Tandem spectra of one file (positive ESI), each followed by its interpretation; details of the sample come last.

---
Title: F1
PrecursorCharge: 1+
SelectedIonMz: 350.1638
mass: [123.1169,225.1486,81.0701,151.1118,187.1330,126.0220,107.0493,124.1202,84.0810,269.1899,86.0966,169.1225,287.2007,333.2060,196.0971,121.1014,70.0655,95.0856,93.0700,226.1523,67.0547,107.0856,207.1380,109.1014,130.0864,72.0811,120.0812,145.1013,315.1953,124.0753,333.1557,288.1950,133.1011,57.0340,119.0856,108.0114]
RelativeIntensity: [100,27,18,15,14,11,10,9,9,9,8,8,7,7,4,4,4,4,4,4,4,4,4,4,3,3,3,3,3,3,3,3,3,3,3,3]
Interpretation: Fragments with one fitting formula: 169.1225 C10H17O2+, 123.1169 C9H15+, 107.0493 C7H7O+, 86.0966 C5H12N+, 84.0810 C5H10N+, 81.0701 C6H9+. Ranked ion formulas (unconfirmed): C15H28NO6S+, score 0.11. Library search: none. RT = 160 s

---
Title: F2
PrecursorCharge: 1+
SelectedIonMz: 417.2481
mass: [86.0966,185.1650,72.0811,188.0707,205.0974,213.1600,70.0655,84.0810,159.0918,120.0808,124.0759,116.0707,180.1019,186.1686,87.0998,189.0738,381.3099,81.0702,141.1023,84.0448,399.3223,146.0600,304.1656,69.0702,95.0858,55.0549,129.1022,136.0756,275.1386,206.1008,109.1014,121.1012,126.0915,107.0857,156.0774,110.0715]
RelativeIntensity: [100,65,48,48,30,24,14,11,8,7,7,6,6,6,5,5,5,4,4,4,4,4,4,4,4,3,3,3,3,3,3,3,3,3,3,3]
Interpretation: Tentatively CCC(C)C(N)C(=O)NC(C(=O)NC(Cc1c[nH]c2ccccc12)C(=O)O)C(C)C or a related isomer (C22H32N4O4, [M+H]+). Class: Polypeptides. Estimated probability 0.53. RT = 160 s.
Chance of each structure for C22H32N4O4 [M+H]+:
CCC(C)C(N)C(=O)NC(C(=O)NC(Cc1c[nH]c2ccccc12)C(=O)O)C(C)C 15%
CCC(C)C(NC(=O)C(N)C(C)C)C(=O)NC(Cc1c[nH]c2ccccc12)C(=O)O 8%
CC(C)CC(N)C(=O)NC(C(=O)NC(Cc1c[nH]c2ccccc12)C(=O)O)C(C)C 8%
not listed 69%
Annotated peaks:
69.0702 C5H9+
70.0655 C4H8N+
72.0811 C4H10N+
81.0702 C6H9+
84.0448 C4H6NO+
84.0810 C5H10N+
86.0966 C5H12N+
116.0707 C5H10NO2+
120.0808 C8H10N+
124.0759 C7H10NO+
141.1023 C7H13N2O+
146.0600 C9H8NO+
159.0918 C10H11N2+
180.1019 C10H14NO2+
185.1650 C10H21N2O+
188.0707 C11H10NO2+
205.0974 C11H13N2O2+
213.1600 C11H21N2O2+
304.1656 C16H22N3O3+

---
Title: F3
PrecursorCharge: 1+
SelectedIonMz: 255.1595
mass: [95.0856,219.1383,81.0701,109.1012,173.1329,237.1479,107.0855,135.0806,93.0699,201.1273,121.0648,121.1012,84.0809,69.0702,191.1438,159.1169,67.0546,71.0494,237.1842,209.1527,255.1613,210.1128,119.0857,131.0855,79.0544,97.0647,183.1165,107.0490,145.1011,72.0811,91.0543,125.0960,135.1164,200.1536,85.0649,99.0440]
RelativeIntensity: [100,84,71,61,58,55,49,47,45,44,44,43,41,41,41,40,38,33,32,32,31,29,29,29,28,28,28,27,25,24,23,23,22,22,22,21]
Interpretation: Losses from the precursor: H2O to 237.1479, 2 H2O to 219.1383, 3 H2O to 201.1273, C6H10O4 to 109.1012. Fragments with one fitting formula: 135.1164 C10H15+, 135.0806 C9H11O+, 119.0857 C9H11+, 109.1012 C8H13+, 107.0855 C8H11+, 95.0856 C7H11+, 93.0699 C7H9+, 91.0543 C7H7+, 85.0649 C5H9O+, 84.0809 C5H10N+, 81.0701 C6H9+, 79.0544 C6H7+, 72.0811 C4H10N+, 71.0494 C4H7O+, 69.0702 C5H9+, 67.0546 C5H7+. Possible markers: 91.0543 (benzyl or tropylium), 84.0809 (lysine or pipecolate immonium). No formula scored well. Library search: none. RT = 160 s

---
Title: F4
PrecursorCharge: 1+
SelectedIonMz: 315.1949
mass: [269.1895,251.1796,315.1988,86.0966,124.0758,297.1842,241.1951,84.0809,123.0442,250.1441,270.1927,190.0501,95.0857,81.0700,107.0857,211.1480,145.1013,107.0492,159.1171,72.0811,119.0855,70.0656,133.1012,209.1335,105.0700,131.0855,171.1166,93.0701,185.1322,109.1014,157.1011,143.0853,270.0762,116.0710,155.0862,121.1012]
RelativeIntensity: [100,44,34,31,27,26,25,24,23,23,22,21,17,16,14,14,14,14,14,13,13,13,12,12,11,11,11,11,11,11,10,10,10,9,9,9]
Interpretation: Losses from the precursor: H2O to 297.1842, CH2O2 to 269.1895, CH2O2 + H2O to 251.1796, C2H2O3 to 241.1951. Fragments with one fitting formula: 171.1166 C13H15+, 159.1171 C12H15+, 157.1011 C12H13+, 155.0862 C12H11+, 145.1013 C11H13+, 143.0853 C11H11+, 131.0855 C10H11+, 124.0758 C7H10NO+, 123.0442 C7H7O2+, 119.0855 C9H11+, 109.1014 C8H13+, 107.0857 C8H11+, 107.0492 C7H7O+, 105.0700 C8H9+, 95.0857 C7H11+, 93.0701 C7H9+, 86.0966 C5H12N+, 84.0809 C5H10N+, 81.0700 C6H9+, 72.0811 C4H10N+, 70.0656 C4H8N+. Possible markers: 86.0966 (leucine or isoleucine immonium), 84.0809 (lysine or pipecolate immonium). No formula scored well. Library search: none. RT = 161 s

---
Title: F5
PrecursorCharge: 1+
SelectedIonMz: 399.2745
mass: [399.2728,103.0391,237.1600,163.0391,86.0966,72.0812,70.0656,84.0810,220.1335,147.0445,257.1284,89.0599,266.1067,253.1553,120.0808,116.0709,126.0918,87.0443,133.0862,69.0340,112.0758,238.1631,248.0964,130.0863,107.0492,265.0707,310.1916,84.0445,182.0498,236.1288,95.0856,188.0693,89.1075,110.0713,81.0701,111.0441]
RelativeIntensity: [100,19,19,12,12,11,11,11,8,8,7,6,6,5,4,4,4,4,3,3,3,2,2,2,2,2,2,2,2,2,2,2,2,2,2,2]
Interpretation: Fragments with one fitting formula: 126.0918 C7H12NO+, 120.0808 C8H10N+, 116.0709 C5H10NO2+, 103.0391 C4H7O3+, 95.0856 C7H11+, 89.1075 C4H13N2+, 89.0599 C4H9O2+, 87.0443 C4H7O2+, 86.0966 C5H12N+, 84.0810 C5H10N+, 84.0445 C4H6NO+, 81.0701 C6H9+, 72.0812 C4H10N+, 70.0656 C4H8N+, 69.0340 C4H5O+. Possible markers: 120.0808 (phenylalanine immonium), 89.0599 (polyethylene glycol unit), 86.0966 (leucine or isoleucine immonium). No formula scored well. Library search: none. RT = 161 s

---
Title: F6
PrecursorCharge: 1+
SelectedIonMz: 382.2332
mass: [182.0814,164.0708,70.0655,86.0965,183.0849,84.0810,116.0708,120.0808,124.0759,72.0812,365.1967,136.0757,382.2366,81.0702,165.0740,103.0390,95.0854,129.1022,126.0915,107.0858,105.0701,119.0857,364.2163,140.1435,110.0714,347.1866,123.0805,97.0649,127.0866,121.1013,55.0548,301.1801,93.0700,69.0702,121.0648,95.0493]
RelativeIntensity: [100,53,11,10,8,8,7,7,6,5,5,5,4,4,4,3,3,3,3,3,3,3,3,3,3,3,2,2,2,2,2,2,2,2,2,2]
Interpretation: Ranked ion formulas (unconfirmed): C19H32N3O5+, score 0.54. The first would be C19H31N3O5 as [M+H]+. Under C19H32N3O5+: main product ions: 182.0814 C9H12NO3+, 164.0708 C9H10NO2+, 136.0757 C8H10NO+, 124.0759 C7H10NO+, 120.0808 C8H10N+, 116.0708 C5H10NO2+, 86.0965 C5H12N+, 84.0810 C5H10N+, 72.0812 C4H10N+, 70.0655 C4H8N+. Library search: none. RT = 162 s

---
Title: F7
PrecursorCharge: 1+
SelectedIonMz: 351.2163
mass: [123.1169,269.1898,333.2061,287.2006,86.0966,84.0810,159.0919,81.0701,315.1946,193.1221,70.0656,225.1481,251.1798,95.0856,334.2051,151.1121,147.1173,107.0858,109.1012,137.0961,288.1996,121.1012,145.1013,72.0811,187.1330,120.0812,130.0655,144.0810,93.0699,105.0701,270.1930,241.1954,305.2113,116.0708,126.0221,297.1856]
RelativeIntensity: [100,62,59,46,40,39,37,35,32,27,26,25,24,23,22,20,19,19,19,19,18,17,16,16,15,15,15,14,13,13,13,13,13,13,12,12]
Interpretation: Losses from the precursor: H2O to 333.2061, 2 H2O to 315.1946, CH2O2 to 305.2113, CH2O2 + H2O to 287.2006. Fragments with one fitting formula: 159.0919 C10H11N2+, 151.1121 C10H15O+, 147.1173 C11H15+, 145.1013 C11H13+, 144.0810 C10H10N+, 130.0655 C9H8N+, 123.1169 C9H15+, 120.0812 C8H10N+, 116.0708 C5H10NO2+, 109.1012 C8H13+, 107.0858 C8H11+, 105.0701 C8H9+, 95.0856 C7H11+, 93.0699 C7H9+, 86.0966 C5H12N+, 84.0810 C5H10N+, 81.0701 C6H9+, 72.0811 C4H10N+, 70.0656 C4H8N+. Possible markers: 159.0919 (tryptophan immonium), 86.0966 (leucine or isoleucine immonium), 84.0810 (lysine or pipecolate immonium). No formula scored well. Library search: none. RT = 162 s

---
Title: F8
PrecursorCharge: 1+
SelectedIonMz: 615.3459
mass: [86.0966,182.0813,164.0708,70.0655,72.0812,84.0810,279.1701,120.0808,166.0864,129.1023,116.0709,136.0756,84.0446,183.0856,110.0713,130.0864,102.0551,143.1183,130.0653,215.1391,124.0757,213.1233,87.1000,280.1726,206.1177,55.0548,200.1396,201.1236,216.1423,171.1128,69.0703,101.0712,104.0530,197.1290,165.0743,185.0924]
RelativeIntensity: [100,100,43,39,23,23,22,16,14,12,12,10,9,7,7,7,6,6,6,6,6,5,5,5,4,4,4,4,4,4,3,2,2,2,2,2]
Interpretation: Fragments with one fitting formula: 143.1183 C7H15N2O+, 130.0864 C6H12NO2+, 130.0653 C9H8N+, 120.0808 C8H10N+, 116.0709 C5H10NO2+, 110.0713 C5H8N3+, 102.0551 C4H8NO2+, 86.0966 C5H12N+, 84.0810 C5H10N+, 84.0446 C4H6NO+, 72.0812 C4H10N+, 70.0655 C4H8N+. Possible markers: 120.0808 (phenylalanine immonium), 86.0966 (leucine or isoleucine immonium), 84.0810 (lysine or pipecolate immonium). No formula scored well. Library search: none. RT = 162 s

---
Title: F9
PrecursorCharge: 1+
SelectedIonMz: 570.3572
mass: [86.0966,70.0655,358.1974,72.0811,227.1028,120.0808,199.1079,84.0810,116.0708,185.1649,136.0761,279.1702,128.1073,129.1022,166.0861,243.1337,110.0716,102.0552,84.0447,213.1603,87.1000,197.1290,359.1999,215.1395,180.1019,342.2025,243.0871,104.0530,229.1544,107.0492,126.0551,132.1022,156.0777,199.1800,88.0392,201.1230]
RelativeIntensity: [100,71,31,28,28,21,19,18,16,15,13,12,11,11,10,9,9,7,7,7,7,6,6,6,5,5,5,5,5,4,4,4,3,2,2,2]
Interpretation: Fragments with one fitting formula: 136.0761 C8H10NO+, 128.1073 C7H14NO+, 120.0808 C8H10N+, 116.0708 C5H10NO2+, 102.0552 C4H8NO2+, 86.0966 C5H12N+, 84.0810 C5H10N+, 84.0447 C4H6NO+, 72.0811 C4H10N+, 70.0655 C4H8N+. Possible markers: 120.0808 (phenylalanine immonium), 86.0966 (leucine or isoleucine immonium), 84.0810 (lysine or pipecolate immonium). No formula scored well. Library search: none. RT = 162 s

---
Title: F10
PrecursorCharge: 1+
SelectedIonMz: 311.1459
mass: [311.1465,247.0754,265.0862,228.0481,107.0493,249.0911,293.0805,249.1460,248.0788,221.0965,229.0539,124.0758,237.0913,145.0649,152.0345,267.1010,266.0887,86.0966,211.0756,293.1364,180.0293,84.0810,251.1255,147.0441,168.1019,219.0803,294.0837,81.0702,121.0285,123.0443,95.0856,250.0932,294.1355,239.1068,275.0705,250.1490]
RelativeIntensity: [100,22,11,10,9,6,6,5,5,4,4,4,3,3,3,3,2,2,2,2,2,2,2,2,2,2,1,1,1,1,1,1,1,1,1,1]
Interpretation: Best ion formula, uncertain: C14H24NaO6+. RT = 162 s

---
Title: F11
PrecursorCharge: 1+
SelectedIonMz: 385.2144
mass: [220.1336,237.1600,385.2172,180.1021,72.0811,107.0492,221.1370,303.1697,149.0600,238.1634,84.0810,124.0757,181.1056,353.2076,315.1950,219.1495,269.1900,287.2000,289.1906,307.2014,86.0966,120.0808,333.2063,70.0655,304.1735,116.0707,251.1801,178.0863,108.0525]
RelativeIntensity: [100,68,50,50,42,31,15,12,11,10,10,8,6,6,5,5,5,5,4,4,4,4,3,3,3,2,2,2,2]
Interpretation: Fragments with one fitting formula: 84.0810 C5H10N+, 72.0811 C4H10N+. No formula scored well. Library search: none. RT = 163 s

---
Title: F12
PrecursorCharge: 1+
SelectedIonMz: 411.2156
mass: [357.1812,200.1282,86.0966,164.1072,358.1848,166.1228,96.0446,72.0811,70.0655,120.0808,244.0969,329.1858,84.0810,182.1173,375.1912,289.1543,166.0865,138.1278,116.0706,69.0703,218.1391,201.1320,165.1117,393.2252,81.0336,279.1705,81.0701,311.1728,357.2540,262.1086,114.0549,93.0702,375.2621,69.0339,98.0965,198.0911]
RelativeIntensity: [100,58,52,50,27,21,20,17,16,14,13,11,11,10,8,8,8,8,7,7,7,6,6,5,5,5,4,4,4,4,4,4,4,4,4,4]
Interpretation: Fragments with one fitting formula: 166.1228 C10H16NO+, 164.1072 C10H14NO+, 138.1278 C9H16N+, 120.0808 C8H10N+, 116.0706 C5H10NO2+, 96.0446 C5H6NO+, 86.0966 C5H12N+, 84.0810 C5H10N+, 81.0336 C5H5O+, 72.0811 C4H10N+, 70.0655 C4H8N+, 69.0703 C5H9+. Possible markers: 86.0966 (leucine or isoleucine immonium), 70.0655 (proline immonium). No formula scored well. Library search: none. RT = 163 s

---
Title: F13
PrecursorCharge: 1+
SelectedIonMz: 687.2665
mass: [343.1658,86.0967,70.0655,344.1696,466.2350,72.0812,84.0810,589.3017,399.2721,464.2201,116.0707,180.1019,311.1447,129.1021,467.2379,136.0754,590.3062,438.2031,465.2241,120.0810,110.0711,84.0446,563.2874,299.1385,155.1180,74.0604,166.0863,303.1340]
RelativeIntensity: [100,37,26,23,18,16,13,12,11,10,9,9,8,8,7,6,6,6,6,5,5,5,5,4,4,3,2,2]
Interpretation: Best ion formula, uncertain: C34H40N4NaO10+. This ion alone may not settle the call. Estimated probability 0.55. RT = 163 s.
Annotated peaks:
70.0655 C4H8N+
72.0812 C4H10N+
84.0446 C4H6NO+
84.0810 C5H10N+
86.0967 C5H12N+
110.0711 C5H8N3+
116.0707 C5H10NO2+
120.0810 C8H10N+
136.0754 C8H10NO+
180.1019 C10H14NO2+
299.1385 C17H19N2O3+

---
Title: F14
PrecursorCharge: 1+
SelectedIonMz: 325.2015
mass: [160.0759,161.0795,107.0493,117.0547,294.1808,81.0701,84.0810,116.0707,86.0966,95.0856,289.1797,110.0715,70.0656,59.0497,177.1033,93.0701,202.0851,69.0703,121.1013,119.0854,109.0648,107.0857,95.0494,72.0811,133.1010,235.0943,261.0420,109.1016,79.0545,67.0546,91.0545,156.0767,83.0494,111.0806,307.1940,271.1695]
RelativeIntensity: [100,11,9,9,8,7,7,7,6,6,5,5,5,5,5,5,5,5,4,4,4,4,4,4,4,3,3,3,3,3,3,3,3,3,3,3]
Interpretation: The ion is C18H29O5+. This scan alone may not settle the call. Much of the strong signal is not assigned to this ion. RT = 164 s

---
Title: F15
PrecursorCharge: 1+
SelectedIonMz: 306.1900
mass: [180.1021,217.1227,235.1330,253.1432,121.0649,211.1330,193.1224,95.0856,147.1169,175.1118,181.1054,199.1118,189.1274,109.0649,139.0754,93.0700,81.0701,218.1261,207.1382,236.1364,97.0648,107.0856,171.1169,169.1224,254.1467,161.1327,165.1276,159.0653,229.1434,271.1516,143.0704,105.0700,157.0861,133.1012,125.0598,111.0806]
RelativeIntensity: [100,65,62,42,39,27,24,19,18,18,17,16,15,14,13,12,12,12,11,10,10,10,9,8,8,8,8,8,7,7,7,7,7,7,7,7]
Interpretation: Likely formula C14H24O6 ([M+NH4]+, ion C14H28NO6+). Estimated probability 0.99. RT = 164 s.
Chance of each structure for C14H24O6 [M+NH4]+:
3,10-dihydroxy-4,9-dimethyldodec-6-enedioic acid, CC(CC=CCC(C)C(O)CC(=O)O)C(O)CC(=O)O 29%
not listed 71%
Annotated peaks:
81.0701 C6H9+
93.0700 C7H9+
95.0856 C7H11+
97.0648 C6H9O+
105.0700 C8H9+
107.0856 C8H11+
109.0649 C7H9O+
111.0806 C7H11O+
121.0649 C8H9O+
125.0598 C7H9O2+
139.0754 C8H11O2+
143.0704 C7H11O3+
147.1169 C11H15+
157.0861 C8H13O3+
159.0653 C7H11O4+
161.1327 C12H17+
165.1276 C11H17O+
169.1224 C10H17O2+
171.1169 C13H15+
175.1118 C12H15O+
189.1274 C13H17O+
193.1224 C12H17O2+
207.1382 C13H19O2+
211.1330 C12H19O3+
217.1227 C14H17O2+
229.1434 C12H21O4+
235.1330 C14H19O3+
253.1432 C14H21O4+

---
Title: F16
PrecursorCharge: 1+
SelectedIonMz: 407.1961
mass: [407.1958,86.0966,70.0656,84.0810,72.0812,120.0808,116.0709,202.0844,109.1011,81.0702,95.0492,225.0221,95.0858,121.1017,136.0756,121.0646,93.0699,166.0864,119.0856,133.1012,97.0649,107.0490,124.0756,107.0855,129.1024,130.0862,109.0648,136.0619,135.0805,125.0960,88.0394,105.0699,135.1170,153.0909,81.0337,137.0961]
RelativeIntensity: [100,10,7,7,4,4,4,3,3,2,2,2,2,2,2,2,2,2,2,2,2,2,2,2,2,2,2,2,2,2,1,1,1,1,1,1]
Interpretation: Best ion formula, uncertain: C22H28N2NaO4+. This ion alone may not settle the call. Estimated probability 0.61. RT = 165 s.
Annotated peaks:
70.0656 C4H8N+
72.0812 C4H10N+
81.0337 C5H5O+
81.0702 C6H9+
84.0810 C5H10N+
86.0966 C5H12N+
88.0394 C3H6NO2+
93.0699 C7H9+
95.0492 C6H7O+
95.0858 C7H11+
97.0649 C6H9O+
105.0699 C8H9+
107.0490 C7H7O+
107.0855 C8H11+
109.0648 C7H9O+
109.1011 C8H13+
116.0709 C5H10NO2+
119.0856 C9H11+
120.0808 C8H10N+
121.0646 C8H9O+
124.0756 C7H10NO+
125.0960 C8H13O+
130.0862 C6H12NO2+
135.0805 C9H11O+
135.1170 C10H15+
136.0756 C8H10NO+
137.0961 C9H13O+
153.0909 C9H13O2+
166.0864 C9H12NO2+
202.0844 C10H13NNaO2+
407.1958 precursor

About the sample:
Organism or sample type: Mus musculus
MS platform: Q Exactive
Study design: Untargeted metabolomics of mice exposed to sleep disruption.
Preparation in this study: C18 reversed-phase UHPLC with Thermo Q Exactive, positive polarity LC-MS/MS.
Strain: C57BL/6N
Treatment: sleep disruption (group not specified)
Method: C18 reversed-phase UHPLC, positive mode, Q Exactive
Study: ONR MouseStudy
Keywords: Sleep disruption
